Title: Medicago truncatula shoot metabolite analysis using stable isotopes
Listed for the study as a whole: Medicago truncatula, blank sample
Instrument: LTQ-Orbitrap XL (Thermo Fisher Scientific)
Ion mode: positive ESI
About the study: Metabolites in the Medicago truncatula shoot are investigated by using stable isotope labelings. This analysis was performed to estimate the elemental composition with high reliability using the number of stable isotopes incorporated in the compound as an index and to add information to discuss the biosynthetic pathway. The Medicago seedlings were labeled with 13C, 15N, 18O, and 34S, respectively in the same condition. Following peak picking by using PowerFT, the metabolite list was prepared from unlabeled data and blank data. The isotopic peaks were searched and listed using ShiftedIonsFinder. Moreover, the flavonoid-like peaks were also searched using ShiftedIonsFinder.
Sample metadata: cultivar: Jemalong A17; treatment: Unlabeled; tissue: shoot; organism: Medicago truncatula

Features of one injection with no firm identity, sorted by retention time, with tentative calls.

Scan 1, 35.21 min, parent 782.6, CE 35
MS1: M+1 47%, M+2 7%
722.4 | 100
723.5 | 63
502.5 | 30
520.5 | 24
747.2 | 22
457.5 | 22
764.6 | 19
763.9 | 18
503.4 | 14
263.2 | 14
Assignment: Best ion formula, uncertain: C44H81NO8P+. This spectrum alone may not be enough to confirm it.

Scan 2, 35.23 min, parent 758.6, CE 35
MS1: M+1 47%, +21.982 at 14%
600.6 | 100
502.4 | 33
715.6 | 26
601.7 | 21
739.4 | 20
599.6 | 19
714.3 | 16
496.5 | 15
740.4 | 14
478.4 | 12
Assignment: Best ion formula, uncertain: C42H81NO8P+. This spectrum alone may not be enough to confirm it.

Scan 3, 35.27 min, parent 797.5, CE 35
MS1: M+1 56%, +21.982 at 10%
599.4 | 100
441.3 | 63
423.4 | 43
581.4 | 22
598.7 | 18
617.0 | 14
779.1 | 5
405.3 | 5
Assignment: Best ion formula, uncertain: C42H69O14+. This spectrum alone may not be enough to confirm it.
Possible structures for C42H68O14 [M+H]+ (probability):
  Soyasaponin III, CC1(C)CC(O)C2(C)CCC3(C)C(=CCC4C5(C)CCC(OC6OC(C(=O)O)C(O)C(O)C6OC6OC(CO)C(O)C(O)C6O)C(C)(CO)C5CCC43C)C2C1 0.17
  CC1(C)CC2C3=CCC4C5(C)CCC(OC6OC(C(=O)O)C(O)C(O)C6OC6OC(CO)C(O)C(O)C6O)C(C)(CO)C5CCC4(C)C3(C)CCC2(C)CC1O 0.06
  something else 0.77
